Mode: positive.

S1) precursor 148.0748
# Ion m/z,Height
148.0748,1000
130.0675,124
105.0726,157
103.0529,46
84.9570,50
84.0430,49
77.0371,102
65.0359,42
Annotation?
Neutral losses: CH3NO to 103.0529. Ion formula C9H10NO+; adduct and structure open. This scan alone may not settle the call. RT = 20.5 min

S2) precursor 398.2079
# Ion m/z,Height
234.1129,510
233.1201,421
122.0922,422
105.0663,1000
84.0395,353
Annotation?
Likely formula C22H27N3O4 ([M+H]+, ion C22H28N3O4+). RT = 20.4 min.
Possible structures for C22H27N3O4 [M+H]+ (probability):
NC(CCC(=O)NCCc1ccccc1)C(=O)NC(Cc1ccccc1)C(=O)O (in silico) (0.06)
NC(Cc1ccccc1)C(=O)NC(CCC(=O)O)C(=O)NCCc1ccccc1 (in silico) (0.05)
none of these (0.89)

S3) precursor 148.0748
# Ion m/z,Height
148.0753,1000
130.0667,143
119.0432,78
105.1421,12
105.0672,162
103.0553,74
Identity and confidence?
Ion formula C9H10NO+; adduct and structure open. This scan alone may not settle the call. RT = 20.1 min

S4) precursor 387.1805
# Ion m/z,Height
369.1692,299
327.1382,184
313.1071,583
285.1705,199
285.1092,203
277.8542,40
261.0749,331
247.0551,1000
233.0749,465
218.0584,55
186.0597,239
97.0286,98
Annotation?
Neutral losses: H2O to 369.1692. Ion formula probably C22H27O6+. This scan alone may not settle the call. Much of the strong signal is not assigned to this ion. RT = 21.3 min

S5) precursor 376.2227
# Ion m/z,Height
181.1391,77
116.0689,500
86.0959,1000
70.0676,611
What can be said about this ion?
Ion formula probably C20H30N3O4+. RT = 20.1 min.
Possible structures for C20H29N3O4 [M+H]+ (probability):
Leu-Phe-Pro, CC(C)CC(N)C(=O)NC(Cc1ccccc1)C(=O)N1CCCC1C(=O)O (0.37)
Ile-Phe-Pro, CCC(C)C(N)C(=O)NC(Cc1ccccc1)C(=O)N1CCCC1C(=O)O (0.04)
Leu-Pro-Phe, CC(C)CC(N)C(=O)N1CCCC1C(=O)NC(Cc1ccccc1)C(=O)O (0.04)
none of these (0.55)

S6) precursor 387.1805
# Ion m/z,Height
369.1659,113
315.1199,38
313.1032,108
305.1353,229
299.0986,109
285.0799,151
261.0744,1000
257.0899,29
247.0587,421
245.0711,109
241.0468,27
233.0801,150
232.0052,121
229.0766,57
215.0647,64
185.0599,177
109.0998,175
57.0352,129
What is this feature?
Neutral losses: H2O to 369.1659. Assigned ions: 305.1353 C17H21O5+, 261.0744 C14H13O5+, 247.0587 C13H11O5+, 185.0599 C12H9O2+. Ion formula probably C22H27O6+. RT = 21.5 min.
Possible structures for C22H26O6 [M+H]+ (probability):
CCCCCCCC(=O)C1C(=O)OC2(C)C(=O)C(C=O)=C3C=C(C)OC=C3C12 (0.14)
none of these (0.86)

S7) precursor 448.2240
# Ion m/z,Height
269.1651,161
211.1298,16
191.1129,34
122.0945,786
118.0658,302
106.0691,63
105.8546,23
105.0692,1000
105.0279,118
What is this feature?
Tentative formulas, best first: C26H30N3O4+ (score 0.28, explains 90%). RT = 20.0 min

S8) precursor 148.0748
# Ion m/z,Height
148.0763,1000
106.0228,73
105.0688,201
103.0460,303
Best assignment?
Neutral losses: HNCO to 105.0688. Ion formula probably C9H10NO+. This scan alone may not settle the call. RT = 19.1 min

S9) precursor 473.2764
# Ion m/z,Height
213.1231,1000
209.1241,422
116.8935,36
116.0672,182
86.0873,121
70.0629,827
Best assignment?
Ion formula probably C25H37N4O5+. RT = 19.3 min

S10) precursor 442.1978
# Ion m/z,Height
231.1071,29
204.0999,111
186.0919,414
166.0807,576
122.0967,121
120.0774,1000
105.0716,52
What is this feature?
Peaks explained: 166.0807 C4H12N3O4+, 120.0774 C3H10N3O2+. Likely formula C23H27N3O6 ([M+H]+, ion C23H28N3O6+). RT = 18.6 min.
Possible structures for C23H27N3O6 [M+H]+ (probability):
Glu-Phe-Phe, NC(CCC(=O)O)C(=O)NC(Cc1ccccc1)C(=O)NC(Cc1ccccc1)C(=O)O (0.06)
NC(CCC(=O)NC(Cc1ccccc1)C(=O)O)C(=O)NC(Cc1ccccc1)C(=O)O (in silico) (0.05)
NC(CCC(=O)NC(Cc1ccccc1)C(=O)NC(Cc1ccccc1)C(=O)O)C(=O)O (in silico) (0.04)
none of these (0.85)

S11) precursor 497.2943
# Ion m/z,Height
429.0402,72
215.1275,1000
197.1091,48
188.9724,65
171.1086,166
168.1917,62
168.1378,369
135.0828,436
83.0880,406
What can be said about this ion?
Ion formula probably C23H45O11+. This scan alone may not settle the call. Much of the strong signal is not assigned to this ion. RT = 18.2 min

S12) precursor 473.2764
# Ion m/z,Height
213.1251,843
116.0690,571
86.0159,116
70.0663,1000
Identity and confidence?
Ion formula probably C25H37N4O5+. RT = 18.9 min

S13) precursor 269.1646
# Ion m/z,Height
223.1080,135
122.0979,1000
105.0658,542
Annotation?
Likely 1,3-Diphenethylurea, O=C(NCCc1ccccc1)NCCc1ccccc1 (C17H20N2O, [M+H]+). RT = 20.4 min.
Possible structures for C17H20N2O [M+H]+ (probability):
1,3-Diphenethylurea, O=C(NCCc1ccccc1)NCCc1ccccc1 (0.83)
none of these (0.17)

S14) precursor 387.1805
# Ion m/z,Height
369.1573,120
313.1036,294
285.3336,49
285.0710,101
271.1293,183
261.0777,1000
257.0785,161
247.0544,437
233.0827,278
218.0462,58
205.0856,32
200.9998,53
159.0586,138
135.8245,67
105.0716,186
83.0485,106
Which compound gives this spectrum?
Fragments: 313.1036 C18H17O5+, 261.0777 C14H13O5+, 233.0827 C13H13O4+. Ion formula probably C22H27O6+. RT = 21.7 min.
Possible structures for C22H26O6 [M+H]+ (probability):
CCCCCCCC(=O)C1C(=O)OC2(C)C(=O)C(C=O)=C3C=C(C)OC=C3C12 (0.08)
CCCCCCCC(=O)C1=C2C(C=O)C3C=C(C)OC=C3C(=O)C2(C)OC1=O (in silico) (0.04)
none of these (0.88)

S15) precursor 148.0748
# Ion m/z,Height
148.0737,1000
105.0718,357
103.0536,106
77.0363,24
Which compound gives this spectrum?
Neutral losses: CH3NO to 103.0536. Ion formula C9H10NO+; adduct and structure open. This scan alone may not settle the call. RT = 19.4 min

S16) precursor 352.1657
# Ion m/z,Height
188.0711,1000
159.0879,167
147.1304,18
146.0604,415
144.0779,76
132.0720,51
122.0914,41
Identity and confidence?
Fragment formulas: 188.0711 C11H10NO2+, 146.0604 C9H8NO+, 122.0914 C3H12N3O2+. Tentatively H-phe-trp-oh, NC(Cc1ccccc1)C(=O)NC(Cc1c[nH]c2ccccc12)C(=O)O or a related isomer (C20H21N3O3, [M+H]+). RT = 21.0 min.
Possible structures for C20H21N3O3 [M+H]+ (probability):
H-phe-trp-oh, NC(Cc1ccccc1)C(=O)NC(Cc1c[nH]c2ccccc12)C(=O)O (0.13)
none of these (0.87)

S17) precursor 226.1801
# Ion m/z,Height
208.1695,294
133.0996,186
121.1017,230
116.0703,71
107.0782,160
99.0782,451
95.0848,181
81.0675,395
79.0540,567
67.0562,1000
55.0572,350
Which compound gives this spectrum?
Neutral losses: H2O to 208.1695. Assigned ions: 208.1695 C13H22NO+, 121.1017 C9H13+, 79.0540 C6H7+. Ion formula C13H24NO2+; adduct and structure open. Much of the strong signal is not assigned to this ion. RT = 20.0 min

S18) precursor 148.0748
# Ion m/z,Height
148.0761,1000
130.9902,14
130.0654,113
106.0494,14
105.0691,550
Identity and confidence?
Neutral losses: HNCO to 105.0691. Likely formula C9H9NO ([M+H]+, ion C9H10NO+). RT = 20.3 min.
Possible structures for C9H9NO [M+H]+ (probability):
2-phenylethyl isocyanate, O=C=NCCc1ccccc1 (0.35)
none of these (0.65)

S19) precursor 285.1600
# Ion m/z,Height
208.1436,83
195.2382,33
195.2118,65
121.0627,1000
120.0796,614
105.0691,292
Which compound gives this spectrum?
Fragments: 121.0627 C8H9O+, 120.0796 C8H10N+, 105.0691 C8H9+. Likely formula C17H20N2O2 ([M+H]+, ion C17H21N2O2+). RT = 18.3 min

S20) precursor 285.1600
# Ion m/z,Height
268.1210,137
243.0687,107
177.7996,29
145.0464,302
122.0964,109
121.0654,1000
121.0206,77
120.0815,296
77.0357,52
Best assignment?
Likely formula C17H20N2O2 ([M+H]+, ion C17H21N2O2+). RT = 19.1 min.
Possible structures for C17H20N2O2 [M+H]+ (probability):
2-amino-N-[(4-methoxyphenyl)methyl]-3-phenylpropanamide, COc1ccc(CNC(=O)C(N)Cc2ccccc2)cc1 (0.11)
3-(dimethylamino)-N-[(4-methoxyphenyl)methyl]benzamide, COc1ccc(CNC(=O)c2cccc(N(C)C)c2)cc1 (0.03)
none of these (0.86)

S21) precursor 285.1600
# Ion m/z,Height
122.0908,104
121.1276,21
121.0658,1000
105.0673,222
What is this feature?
Fragments: 121.0658 C8H9O+, 105.0673 C3H9N2O2+. Likely formula C17H20N2O2 ([M+H]+, ion C17H21N2O2+). RT = 20.4 min

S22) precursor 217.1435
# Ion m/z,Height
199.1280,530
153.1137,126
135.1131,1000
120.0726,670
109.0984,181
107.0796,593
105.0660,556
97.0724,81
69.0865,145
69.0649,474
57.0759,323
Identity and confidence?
Ion formula C11H21O4+; adduct and structure open. This scan alone may not settle the call. Much of the strong signal is not assigned to this ion. RT = 19.0 min

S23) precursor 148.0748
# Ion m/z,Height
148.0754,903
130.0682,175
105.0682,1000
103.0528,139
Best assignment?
Neutral losses: HNCO to 105.0682, CH3NO to 103.0528. Ion formula C9H10NO+; adduct and structure open. This scan alone may not settle the call. RT = 19.9 min

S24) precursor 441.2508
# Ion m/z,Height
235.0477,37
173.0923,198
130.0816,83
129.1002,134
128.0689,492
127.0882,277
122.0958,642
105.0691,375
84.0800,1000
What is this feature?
Likely formula C24H32N4O4 ([M+H]+, ion C24H33N4O4+). Likely class: Carboxylic acids and derivatives. RT = 21.4 min.
Possible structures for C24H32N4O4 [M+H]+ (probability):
O=C(NCCCCC(NC(=O)NCCc1ccccc1)C(=O)O)NCCc1ccccc1 (in silico) (0.10)
none of these (0.90)

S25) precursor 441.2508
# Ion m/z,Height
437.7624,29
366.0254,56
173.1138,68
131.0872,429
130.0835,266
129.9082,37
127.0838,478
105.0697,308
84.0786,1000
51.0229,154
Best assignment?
Ion formula probably C24H33N4O4+. This scan alone may not settle the call. RT = 21.2 min

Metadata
Organism or sample type: Streptomyces sp.
Mass spectrometer: 6530A Q-TOF LC/MS
Study design: Extracts of environmental Streptomyces and Nocardia actinobacterial isolates from Mexico were profiled by LC-MS/MS for natural products discovery. The design is a survey of isolates without treatment groups.
Strain: KL118A
Latitude and longitude as deposited: 18.06 N, 89.48 W
Data set: Mexican Actinobacterial Isolates
